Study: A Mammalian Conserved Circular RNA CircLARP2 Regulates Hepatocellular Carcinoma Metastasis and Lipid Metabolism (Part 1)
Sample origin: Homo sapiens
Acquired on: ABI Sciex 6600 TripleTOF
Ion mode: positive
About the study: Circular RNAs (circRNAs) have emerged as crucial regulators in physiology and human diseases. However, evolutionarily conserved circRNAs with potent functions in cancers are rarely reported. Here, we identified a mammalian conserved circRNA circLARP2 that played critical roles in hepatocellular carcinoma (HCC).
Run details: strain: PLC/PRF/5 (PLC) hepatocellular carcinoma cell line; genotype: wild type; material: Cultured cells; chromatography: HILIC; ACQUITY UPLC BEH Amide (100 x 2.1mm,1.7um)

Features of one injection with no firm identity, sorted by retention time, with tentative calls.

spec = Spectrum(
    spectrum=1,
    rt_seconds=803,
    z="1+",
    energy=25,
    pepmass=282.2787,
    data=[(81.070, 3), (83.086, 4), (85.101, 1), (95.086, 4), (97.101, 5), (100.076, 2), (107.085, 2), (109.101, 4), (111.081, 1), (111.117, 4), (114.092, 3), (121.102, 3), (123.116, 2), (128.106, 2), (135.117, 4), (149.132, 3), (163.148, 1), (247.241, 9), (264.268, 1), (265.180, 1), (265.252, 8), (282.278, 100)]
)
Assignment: Composition C18H36NO+; not identified further. Possibly formed in the source.
Peaks: 81.070 C6H9+ | 83.086 C6H11+ (loss of C12H25NO) | 85.101 C6H13+ (loss of C12H23NO) | 95.086 C7H11+ (loss of C11H25NO) | 97.101 C7H13+ (loss of C11H23NO) | 100.076 C5H10NO+ (loss of C13H26) | 107.085 C8H11+ (loss of C10H25NO) | 109.101 C8H13+ (loss of C10H23NO) | 111.081 C7H11O+ (loss of C11H25N) | 111.117 C8H15+ (loss of C10H21NO) | 114.092 C6H12NO+ (loss of C12H24) | 121.102 C9H13+ (loss of C9H23NO) | 123.116 C9H15+ (loss of C9H21NO) | 128.106 C7H14NO+ (loss of C11H22) | 135.117 C10H15+ (loss of C8H21NO) | 149.132 C11H17+ (loss of C7H19NO) | 264.268 C18H34N+ (loss of H2O) | 265.252 C18H33O+ (loss of NH3) | 282.278 C18H36NO+ (precursor)

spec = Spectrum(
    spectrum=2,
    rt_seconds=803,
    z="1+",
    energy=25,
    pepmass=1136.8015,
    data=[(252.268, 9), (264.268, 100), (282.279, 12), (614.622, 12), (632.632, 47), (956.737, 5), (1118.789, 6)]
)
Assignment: C60H114NO18+; most likely C60H113NO18 as [M+H]+. No structure assigned. Likely class: Sphingolipids.
Peaks: 252.268 C17H34N+ | 264.268 C18H34N+ | 282.279 C18H36NO+
Possible structures for C60H113NO18 [M+H]+ (probability): CCCCCCCCCCCCCC=CC(O)C(COC1OC(CO)C(OC2OC(CO)C(OC3OC(CO)C(O)C(O)C3O)C(O)C2O)C(O)C1O)NC(=O)CCCCCCCCCCCCCCCCCCCCCCC (22%) | CCCCCCCCCCCCCC=CC(O)C(COC1OC(CO)C(O)C(OC2OC(CO)C(O)C(O)C2O)C1OC1OC(CO)C(O)C(O)C1O)NC(=O)CCCCCCCCCCCCCCCCCCCCCCC (11%) | CCCCCCCCCCCCCC=CC(O)C(COC1OC(COC2OC(CO)C(OC3OC(CO)C(O)C(O)C3O)C(O)C2O)C(O)C(O)C1O)NC(=O)CCCCCCCCCCCCCCCCCCCCCCC (9%) | iGb3Cer d18:1/24:0, CCCCCCCCCCCCCC=CC(O)C(COC1OC(CO)C(OC2OC(CO)C(O)C(OC3OC(CO)C(O)C(O)C3O)C2O)C(O)C1O)NC(=O)CCCCCCCCCCCCCCCCCCCCCCC (8%) | something else (50%)

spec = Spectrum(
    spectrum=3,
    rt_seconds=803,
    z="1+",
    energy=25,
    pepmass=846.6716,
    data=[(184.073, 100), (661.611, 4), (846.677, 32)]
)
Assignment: Tentative composition C49H94NNaO6P+. Another ion of the same compound would help confirm this.

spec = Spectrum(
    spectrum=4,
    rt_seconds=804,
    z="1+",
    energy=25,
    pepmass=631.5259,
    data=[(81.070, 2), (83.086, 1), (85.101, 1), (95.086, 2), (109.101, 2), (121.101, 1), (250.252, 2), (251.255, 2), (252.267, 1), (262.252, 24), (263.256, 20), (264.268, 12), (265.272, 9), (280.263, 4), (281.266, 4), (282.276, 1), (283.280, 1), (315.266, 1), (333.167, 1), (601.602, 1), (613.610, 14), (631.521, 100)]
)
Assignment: Fragments with one fitting formula: 109.101 C8H13+, 95.086 C7H11+, 85.101 C6H13+, 81.070 C6H9+. Formula: undetermined. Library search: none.

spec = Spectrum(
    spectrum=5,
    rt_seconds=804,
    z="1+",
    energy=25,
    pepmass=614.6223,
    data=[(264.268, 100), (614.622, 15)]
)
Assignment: Likely the lipid Cer 42:1;O2 (C42H83NO3, [M+H-2H2O]+).
Peaks: 264.268 C18H34N+ | 614.622 C42H80NO+ (precursor)

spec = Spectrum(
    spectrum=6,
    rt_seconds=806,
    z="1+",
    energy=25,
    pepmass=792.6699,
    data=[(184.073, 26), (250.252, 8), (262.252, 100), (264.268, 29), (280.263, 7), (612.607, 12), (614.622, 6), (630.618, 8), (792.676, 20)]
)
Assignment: A weak lead: HexCer 42:2;O2, C48H91NO8, [M+H-H2O]+.
Peaks: 184.073 C9H12O4+• | 250.252 C17H32N+ | 262.252 C18H32N+ | 264.268 C18H34N+ | 280.263 C18H34NO+ | 612.607 C42H78NO+ (loss of C6H12O6) | 630.618 C42H80NO2+ (loss of C6H10O5) | 792.676 C48H90NO7+ (precursor)

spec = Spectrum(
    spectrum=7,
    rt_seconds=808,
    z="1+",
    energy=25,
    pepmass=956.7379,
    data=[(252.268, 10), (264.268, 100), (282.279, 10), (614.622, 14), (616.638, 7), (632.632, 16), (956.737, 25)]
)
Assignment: A weak lead: Hex2Cer 42:1;O2, C54H103NO13, [M+H-H2O]+.
Peaks: 252.268 C17H34N+ | 264.268 C18H34N+ | 282.279 C18H36NO+ | 614.622 C42H80NO+ | 616.638 C42H82NO+ | 956.737 C54H102NO12+ (precursor)

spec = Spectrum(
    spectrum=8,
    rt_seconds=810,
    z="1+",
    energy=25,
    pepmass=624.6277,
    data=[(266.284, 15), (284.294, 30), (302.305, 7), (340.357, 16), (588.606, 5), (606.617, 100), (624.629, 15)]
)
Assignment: Composition C40H82NO3+; not identified further.

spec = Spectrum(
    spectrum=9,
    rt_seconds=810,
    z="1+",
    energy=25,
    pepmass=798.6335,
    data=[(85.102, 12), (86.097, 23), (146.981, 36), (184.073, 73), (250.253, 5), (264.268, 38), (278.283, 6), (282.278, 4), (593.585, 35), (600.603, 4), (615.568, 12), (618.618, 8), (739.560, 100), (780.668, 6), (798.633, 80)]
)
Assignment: C44H90NNaO7P+; most likely C44H90NO7P as [M+Na]+. No structure assigned. Likely class: Glycerophospholipids.
Peaks: 85.102 C6H13+ | 86.097 C5H12N+ | 146.981 C2H5NaO4P+ | 250.253 C17H32N+ | 264.268 C18H34N+ | 278.283 C17H37NNa+ | 282.278 C18H36NO+ | 593.585 C39H77O3+ | 615.568 C39H76NaO3+ (loss of C5H14NO4P) | 739.560 C41H81NaO7P+ (loss of C3H9N) | 798.633 C44H90NNaO7P+ (precursor)

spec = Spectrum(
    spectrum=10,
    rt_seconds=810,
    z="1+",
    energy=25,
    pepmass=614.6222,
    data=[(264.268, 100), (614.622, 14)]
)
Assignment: Likely the lipid Cer 42:1;O2 (C42H83NO3, [M+H-2H2O]+).
Peaks: 264.268 C18H34N+ | 614.622 C42H80NO+ (precursor)

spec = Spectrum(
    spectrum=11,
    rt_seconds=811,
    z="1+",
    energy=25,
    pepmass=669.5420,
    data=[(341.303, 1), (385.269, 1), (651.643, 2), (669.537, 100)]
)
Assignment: Reads as inorganic or metal-containing ion. A better scan would help confirm this.

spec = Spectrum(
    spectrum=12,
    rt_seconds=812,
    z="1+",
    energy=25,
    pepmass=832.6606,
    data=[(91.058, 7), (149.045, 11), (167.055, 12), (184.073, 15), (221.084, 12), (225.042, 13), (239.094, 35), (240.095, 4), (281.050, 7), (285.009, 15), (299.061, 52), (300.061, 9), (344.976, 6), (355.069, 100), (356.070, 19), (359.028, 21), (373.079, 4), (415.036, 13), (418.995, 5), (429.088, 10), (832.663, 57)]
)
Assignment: Reads as siloxane background ion. The spectrum may be mixed.

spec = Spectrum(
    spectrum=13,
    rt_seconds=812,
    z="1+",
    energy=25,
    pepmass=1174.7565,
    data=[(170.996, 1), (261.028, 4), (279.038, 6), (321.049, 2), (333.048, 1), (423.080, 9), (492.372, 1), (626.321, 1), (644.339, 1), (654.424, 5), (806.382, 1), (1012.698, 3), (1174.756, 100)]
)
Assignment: Tentatively CCCCCCCCCCCCCCCCCCCCCCC=CC(O)C(COC1OC(CO)C(OC2OC(CO)C(OC3OC(CO)C(O)C(O)C3O)C(O)C2O)C(O)C1O)NC(=O)CCCCCCCCCCCCCC or a related isomer (C60H113NO18, [M+K]+). Another ion of the same compound would help confirm this.
Peaks: 261.028 C12H7NO6+• | 279.038 C12H9NO7+• | 333.048 C15H11NO8+• | 492.372 C32H53KO+• | 1012.698 C58H101KO11+• | 1174.756 C60H113KNO18+ (precursor)

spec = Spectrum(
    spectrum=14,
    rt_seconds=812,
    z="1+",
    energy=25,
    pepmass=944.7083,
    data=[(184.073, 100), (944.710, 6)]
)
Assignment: C56H99NO8P+; most likely C56H98NO8P as [M+H]+. No structure assigned. Likely class: Glycerophospholipids.
Peaks: 184.073 C5H15NO4P+ | 944.710 C56H99NO8P+ (precursor)

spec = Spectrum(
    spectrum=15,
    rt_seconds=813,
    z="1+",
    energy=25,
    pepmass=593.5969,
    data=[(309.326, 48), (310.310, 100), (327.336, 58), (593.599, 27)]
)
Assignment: Composition C38H77N2O2+; not identified further. Likely class: Fatty Acyls.
Peaks: 309.326 C20H41N2+ | 327.336 C20H43N2O+ | 593.599 C38H77N2O2+ (precursor)

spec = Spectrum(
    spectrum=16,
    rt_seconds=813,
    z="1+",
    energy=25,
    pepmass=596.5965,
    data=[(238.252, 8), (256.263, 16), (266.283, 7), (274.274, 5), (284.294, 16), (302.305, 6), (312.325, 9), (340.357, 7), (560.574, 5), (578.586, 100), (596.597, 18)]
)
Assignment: Likely the lipid Cer 38:0;O2 (C38H77NO3, [M+H]+).
Peaks: 238.252 C16H32N+ | 256.263 C16H34NO+ | 274.274 C16H36NO2+ | 284.294 C18H38NO+ | 302.305 C18H40NO2+ | 340.357 C22H46NO+ | 578.586 C38H76NO2+ (loss of H2O) | 596.597 C38H78NO3+ (precursor)

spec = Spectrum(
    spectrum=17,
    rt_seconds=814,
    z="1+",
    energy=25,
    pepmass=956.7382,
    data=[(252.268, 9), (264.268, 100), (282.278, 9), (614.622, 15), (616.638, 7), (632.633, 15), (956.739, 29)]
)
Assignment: A weak lead: Hex2Cer 42:1;O2, C54H103NO13, [M+H-H2O]+.
Peaks: 252.268 C17H34N+ | 264.268 C18H34N+ | 282.278 C18H36NO+ | 616.638 C42H82NO+ | 632.633 C42H82NO2+ | 956.739 C54H102NO12+ (precursor)

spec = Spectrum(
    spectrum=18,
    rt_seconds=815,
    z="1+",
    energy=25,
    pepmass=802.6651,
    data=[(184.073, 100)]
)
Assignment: Likely the lipid PC O-38:1 (C46H92NO7P, [M+H]+).
Peaks: 184.073 C5H15NO4P+

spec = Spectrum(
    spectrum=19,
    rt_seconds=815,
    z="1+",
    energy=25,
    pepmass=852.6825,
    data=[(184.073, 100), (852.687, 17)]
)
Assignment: C50H95NO7P+; most likely C50H94NO7P as [M+H]+. No structure assigned. Likely class: Glycerophospholipids.
Peaks: 184.073 C5H15NO4P+ | 852.687 C50H95NO7P+ (precursor)

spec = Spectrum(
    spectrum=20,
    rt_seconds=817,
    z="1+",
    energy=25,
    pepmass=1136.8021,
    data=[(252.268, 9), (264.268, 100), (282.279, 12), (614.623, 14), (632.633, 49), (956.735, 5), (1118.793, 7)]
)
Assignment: C60H114NO18+; most likely C60H113NO18 as [M+H]+. No structure assigned. Likely class: Sphingolipids.
Peaks: 252.268 C17H34N+ | 264.268 C18H34N+ | 282.279 C18H36NO+ | 632.633 C42H82NO2+ | 1118.793 C60H112NO17+ (loss of H2O)
Possible structures for C60H113NO18 [M+H]+ (probability): CCCCCCCCCCCCCC=CC(O)C(COC1OC(CO)C(OC2OC(CO)C(OC3OC(CO)C(O)C(O)C3O)C(O)C2O)C(O)C1O)NC(=O)CCCCCCCCCCCCCCCCCCCCCCC (22%) | CCCCCCCCCCCCCC=CC(O)C(COC1OC(CO)C(O)C(OC2OC(CO)C(O)C(O)C2O)C1OC1OC(CO)C(O)C(O)C1O)NC(=O)CCCCCCCCCCCCCCCCCCCCCCC (11%) | CCCCCCCCCCCCCC=CC(O)C(COC1OC(COC2OC(CO)C(OC3OC(CO)C(O)C(O)C3O)C(O)C2O)C(O)C(O)C1O)NC(=O)CCCCCCCCCCCCCCCCCCCCCCC (9%) | iGb3Cer d18:1/24:0, CCCCCCCCCCCCCC=CC(O)C(COC1OC(CO)C(OC2OC(CO)C(O)C(OC3OC(CO)C(O)C(O)C3O)C2O)C(O)C1O)NC(=O)CCCCCCCCCCCCCCCCCCCCCCC (8%) | something else (50%)

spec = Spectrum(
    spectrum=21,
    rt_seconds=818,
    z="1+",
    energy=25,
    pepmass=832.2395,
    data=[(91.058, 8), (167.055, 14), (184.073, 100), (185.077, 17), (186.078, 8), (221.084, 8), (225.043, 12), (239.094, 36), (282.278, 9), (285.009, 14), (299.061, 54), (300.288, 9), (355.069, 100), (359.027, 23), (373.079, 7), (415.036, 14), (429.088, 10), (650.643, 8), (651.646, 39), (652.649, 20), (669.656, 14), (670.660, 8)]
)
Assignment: Reads as siloxane background ion.

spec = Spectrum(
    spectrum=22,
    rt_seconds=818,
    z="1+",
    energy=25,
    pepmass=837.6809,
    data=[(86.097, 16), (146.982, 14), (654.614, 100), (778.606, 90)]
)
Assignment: Composition C47H95N2NaO6P+; not identified further.
